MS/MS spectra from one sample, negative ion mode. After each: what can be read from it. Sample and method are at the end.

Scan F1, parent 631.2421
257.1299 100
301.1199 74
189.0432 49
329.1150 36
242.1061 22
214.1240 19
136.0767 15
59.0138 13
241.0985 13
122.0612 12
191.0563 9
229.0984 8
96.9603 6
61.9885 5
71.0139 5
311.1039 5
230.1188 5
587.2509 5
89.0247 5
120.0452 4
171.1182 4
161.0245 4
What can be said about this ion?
Fragments with one fitting formula: 136.0767 C8H10NO-, 122.0612 C7H8NO-, 71.0139 C3H3O2-, 59.0138 C2H3O2-. Formula: undetermined. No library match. Energy setting: 27.5.

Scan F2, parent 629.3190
569.2977 100 C29H45O11-
89.0245 70 C3H5O3-
59.0139 62 C2H3O2-
71.0139 48 C3H3O2-
101.0245 36 C4H5O3-
149.0458 25 C5H9O5-
99.0089 18 C4H3O3-
113.0244 16 C5H5O3-
73.0296 15 C3H5O2-
85.0297 13 C4H5O2-
119.0349 9 C4H7O4-
96.9600 8
191.0565 7 C7H11O6-
437.2531 7
61.9885 7
55.0188 4
131.0351 4
251.0787 4
125.0247 3
57.0348 2
221.0656 2
58.0062 2
What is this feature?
Ion formula probably C31H49O13-. Confidence 0.63. Energy setting: 27.5.

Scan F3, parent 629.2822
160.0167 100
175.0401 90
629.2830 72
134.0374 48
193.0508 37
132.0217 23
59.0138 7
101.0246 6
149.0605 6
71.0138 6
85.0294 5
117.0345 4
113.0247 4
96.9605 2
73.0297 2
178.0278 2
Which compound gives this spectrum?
Formula candidates: C30H45O14-, score 0.59. If right, neutral C30H46O14, [M-H]-. Under C30H45O14-: assigned ions: 193.0508 C10H9O4-, 175.0401 C10H7O3-, 149.0605 C9H9O2-, 117.0345 C8H5O-, 101.0246 C4H5O3-, 85.0294 C4H5O2-, 71.0138 C3H3O2-, 59.0138 C2H3O2-. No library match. Energy setting: 27.5.

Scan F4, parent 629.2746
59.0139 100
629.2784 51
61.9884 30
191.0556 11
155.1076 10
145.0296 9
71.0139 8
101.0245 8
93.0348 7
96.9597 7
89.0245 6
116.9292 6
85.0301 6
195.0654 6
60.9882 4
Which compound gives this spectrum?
Fragments with one fitting formula: 155.1076 C9H15O2-, 101.0245 C4H5O3-, 93.0348 C6H5O-, 89.0245 C3H5O3-, 85.0301 C4H5O2-, 71.0139 C3H3O2-, 59.0139 C2H3O2-. Formula: undetermined. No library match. Energy setting: 27.5.

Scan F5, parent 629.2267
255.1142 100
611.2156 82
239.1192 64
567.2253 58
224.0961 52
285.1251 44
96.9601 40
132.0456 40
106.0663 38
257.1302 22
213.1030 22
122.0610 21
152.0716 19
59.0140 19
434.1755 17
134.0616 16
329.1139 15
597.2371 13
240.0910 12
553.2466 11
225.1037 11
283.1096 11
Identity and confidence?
Precursor loses H2O to 611.2156. Fragments with one fitting formula: 152.0716 C8H10NO2-, 122.0610 C7H8NO-, 106.0663 C7H8N-, 59.0140 C2H3O2-. Formula: undetermined. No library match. Energy setting: 27.5.

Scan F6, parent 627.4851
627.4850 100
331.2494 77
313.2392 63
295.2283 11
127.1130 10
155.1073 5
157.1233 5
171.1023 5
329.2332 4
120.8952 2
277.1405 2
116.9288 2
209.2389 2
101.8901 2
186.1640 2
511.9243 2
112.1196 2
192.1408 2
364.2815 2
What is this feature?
The ion at 313.2392 would be the monomer if this is a proton-bound dimer. Fragments with one fitting formula: 157.1233 C9H17O2-, 127.1130 C8H15O-. Formula candidates: C36H67O8-, score 0.39. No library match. Energy setting: 27.5.

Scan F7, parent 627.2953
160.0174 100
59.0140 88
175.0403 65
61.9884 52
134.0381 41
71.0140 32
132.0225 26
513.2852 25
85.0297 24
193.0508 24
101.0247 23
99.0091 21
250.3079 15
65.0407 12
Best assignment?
Fragments with one fitting formula: 101.0247 C4H5O3-, 99.0091 C4H3O3-, 85.0297 C4H5O2-, 71.0140 C3H3O2-, 59.0140 C2H3O2-. Formula: undetermined. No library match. Energy setting: 27.5.

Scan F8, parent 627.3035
59.0139 100 C2H3O2-
567.2820 88 C29H43O11-
89.0245 56 C3H5O3-
71.0139 46 C3H3O2-
405.2289 34 C23H33O6-
101.0245 28 C4H5O3-
113.0246 23 C5H5O3-
119.0350 21 C4H7O4-
179.0564 13 C6H11O6-
85.0297 13 C4H5O2-
161.0457 6 C6H9O5-
95.0138 5 C5H3O2-
119.0867 4 C9H11-
143.0353 4 C6H7O4-
387.2164 4
361.2390 4 C22H33O4-
73.0295 4
83.0141 3
72.9933 3
58.0061 2
116.9287 2
57.0345 2
What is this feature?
Ion formula probably C31H47O13-. Confidence 0.62. Energy setting: 27.5.

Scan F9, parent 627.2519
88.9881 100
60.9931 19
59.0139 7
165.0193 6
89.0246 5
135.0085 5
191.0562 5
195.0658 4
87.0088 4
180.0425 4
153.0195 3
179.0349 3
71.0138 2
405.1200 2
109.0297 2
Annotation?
Fragments with one fitting formula: 89.0246 C3H5O3-, 59.0139 C2H3O2-. Formula candidates: C27H39N4O13-, score 0.30. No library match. Energy setting: 27.5.

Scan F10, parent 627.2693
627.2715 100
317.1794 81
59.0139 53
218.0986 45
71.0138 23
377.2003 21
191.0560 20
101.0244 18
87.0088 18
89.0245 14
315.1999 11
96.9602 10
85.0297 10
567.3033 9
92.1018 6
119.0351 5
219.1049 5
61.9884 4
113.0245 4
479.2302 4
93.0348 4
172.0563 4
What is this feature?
Fragments with one fitting formula: 119.0351 C4H7O4-, 113.0245 C5H5O3-, 101.0244 C4H5O3-, 89.0245 C3H5O3-, 87.0088 C3H3O3-, 85.0297 C4H5O2-, 71.0138 C3H3O2-, 59.0139 C2H3O2-. Formula candidates: C27H47O14S-, score 0.14. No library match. Energy setting: 27.5.

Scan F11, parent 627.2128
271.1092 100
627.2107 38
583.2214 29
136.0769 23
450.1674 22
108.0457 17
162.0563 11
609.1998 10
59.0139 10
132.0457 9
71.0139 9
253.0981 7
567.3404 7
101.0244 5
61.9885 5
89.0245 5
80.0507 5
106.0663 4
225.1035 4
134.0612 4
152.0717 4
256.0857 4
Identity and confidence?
Formula candidates: C38H31N2O7-, score 0.61. If right, neutral C38H32N2O7, [M-H]-. Under C38H31N2O7-: fragment formulas: 271.1092 C15H15N2O3-, 253.0981 C15H13N2O2-, 225.1035 C14H13N2O-, 162.0563 C9H8NO2-, 136.0769 C8H10NO-, 132.0457 C8H6NO-, 108.0457 C6H6NO-, 106.0663 C7H8N-, 101.0244 C4H5O3-, 89.0245 C3H5O3-, 80.0507 C5H6N-, 71.0139 C3H3O2-, 59.0139 C2H3O2-. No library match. Energy setting: 27.5.

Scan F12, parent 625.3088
565.2875 100 C26H45O13-
89.0244 80 C3H5O3-
59.0139 58 C2H3O2-
71.0138 53 C3H3O2-
101.0245 35 C4H5O3-
99.0088 27 C4H3O3-
73.0295 18 C3H5O2-
149.0457 17 C5H9O5-
191.0558 16 C7H11O6-
85.0294 13 C4H5O2-
137.0247 12 C7H5O3-
113.0245 10 C5H5O3-
131.0347 9 C5H7O4-
109.0300 9 C6H5O2-
119.0352 8 C4H7O4-
108.0219 6
125.0245 6 C6H5O3-
161.0458 6 C6H9O5-
61.9884 5
433.2463 5
115.0399 5 C5H7O3-
97.0295 5 C5H5O2-
Which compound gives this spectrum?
Ion formula probably C28H49O15-. Confidence 0.88. Energy setting: 27.5.

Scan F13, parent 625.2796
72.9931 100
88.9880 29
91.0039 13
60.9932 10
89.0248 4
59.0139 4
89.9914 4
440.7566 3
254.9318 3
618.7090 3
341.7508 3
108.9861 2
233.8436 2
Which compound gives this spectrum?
Formula candidates: C38H41O8-, score 0.71; C30H45N2O10S-, score 0.28. If right, neutral C38H42O8, [M-H]-. Under C38H41O8-: main product ions: 91.0039 C2H3O4-, 89.0248 C3H5O3-, 88.9880 C2HO4-, 72.9931 C2HO3-, 60.9932 CHO3-. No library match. Energy setting: 27.5.

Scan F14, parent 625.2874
503.2508 100 C24H39O11-
121.0295 78 C7H5O2-
71.0138 36 C3H3O2-
59.0138 34 C2H3O2-
101.0244 32 C4H5O3-
89.0244 22 C3H5O3-
85.0295 16 C4H5O2-
113.0245 15 C5H5O3-
73.0294 13 C3H5O2-
371.2077 12 C19H31O7-
565.2870 8
99.0087 7 C4H3O3-
161.0454 7 C6H9O5-
83.0139 6 C4H3O2-
191.0565 5 C7H11O6-
209.1545 4 C13H21O2-
119.0348 4
511.2335 4
55.0188 4
131.0355 3
95.0138 3
97.0295 3
What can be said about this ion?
Ion formula probably C31H45O13-. Confidence 0.83. Energy setting: 27.5.

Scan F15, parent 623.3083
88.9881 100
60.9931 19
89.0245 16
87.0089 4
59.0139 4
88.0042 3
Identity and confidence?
Fragments with one fitting formula: 89.0245 C3H5O3-. Formula candidates: C33H43N4O8-, score 0.35; C32H47O12-, score 0.25. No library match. Energy setting: 27.5.

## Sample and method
Source given for the study: Crataegus pinnatifida
Acquired on: Q Exactive
Title: Reference metabolome of Crataegus pinnatifida, several tissues, redundant spectra removed
